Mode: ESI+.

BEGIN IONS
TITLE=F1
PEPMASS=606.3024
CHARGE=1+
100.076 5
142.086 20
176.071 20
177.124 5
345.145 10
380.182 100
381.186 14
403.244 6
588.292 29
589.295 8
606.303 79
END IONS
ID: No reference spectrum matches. Candidate ion formulas, none certain: C30H44N3O10+ (95% of fragment height). Top candidate: [M+H]+ of C30H43N3O10. Assuming C30H44N3O10+: fragments: 588.292 C30H42N3O9+, 403.244 C19H35N2O7+, 380.182 C18H26N3O6+, 345.145 C18H21N2O5+, 177.124 C7H17N2O3+, 176.071 C10H10NO2+, 142.086 C7H12NO2+, 100.076 C5H10NO+. Mass differences fit H2O to 588.292. tR 356 s.

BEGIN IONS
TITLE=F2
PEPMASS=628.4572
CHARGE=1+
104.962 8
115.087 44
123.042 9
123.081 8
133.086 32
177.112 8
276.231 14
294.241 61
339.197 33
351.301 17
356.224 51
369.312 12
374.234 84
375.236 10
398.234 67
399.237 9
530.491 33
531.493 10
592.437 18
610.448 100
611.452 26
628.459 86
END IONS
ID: Tentative composition C33H67NNaO6S+. Estimated probability 0.61. tR 496 s.
Peak formulas, by exact mass: m/z 628.459 C33H67NNaO6S+ (precursor); m/z 610.448 C33H65NNaO5S+; m/z 530.491 C33H65NNaO2+; m/z 398.234 C19H37NNaO4S+; m/z 374.234 C17H37NNaO4S+; m/z 356.224 C17H35NNaO3S+; m/z 294.241 C16H33NNaO2+; m/z 276.231 C16H31NNaO+; m/z 123.081 C8H11O+; m/z 123.042 C5H8NaO2+; m/z 104.962 H2NaO3S+

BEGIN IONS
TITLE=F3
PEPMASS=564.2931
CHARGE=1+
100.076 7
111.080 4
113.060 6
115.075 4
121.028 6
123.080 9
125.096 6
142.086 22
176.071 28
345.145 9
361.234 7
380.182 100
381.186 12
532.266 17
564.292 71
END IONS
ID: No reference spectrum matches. No confident formula. Mass differences fit CH4O to 532.266. Small ions: 142.086 C7H12NO2+, 125.096 C8H13O+, 123.080 C8H11O+, 113.060 C6H9O2+, 100.076 C5H10NO+. tR 405 s.

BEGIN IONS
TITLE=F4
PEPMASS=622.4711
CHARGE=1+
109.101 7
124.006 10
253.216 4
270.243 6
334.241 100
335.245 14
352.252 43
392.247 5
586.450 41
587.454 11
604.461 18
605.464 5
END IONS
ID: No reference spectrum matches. Candidate ion formulas, none certain: C33H68NO7S+ (88% of fragment height). Mass differences fit H2O to 604.461, 2 H2O to 586.450. Small ions: 109.101 C8H13+. tR 449 s.

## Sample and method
Source: Mycobacterium sp. YR782
Acquired on: Q Exactive
Sample metadata: extract: methanol-water (1:1); strain: Mycobacterium sp. YR782; medium: R2A; material: culture supernatant; method: C18 reverse phase, positive mode, Q Exactive
Dataset: Populus trees 153 microbial isolates
Keywords: Populus tree, Plant-microbiome
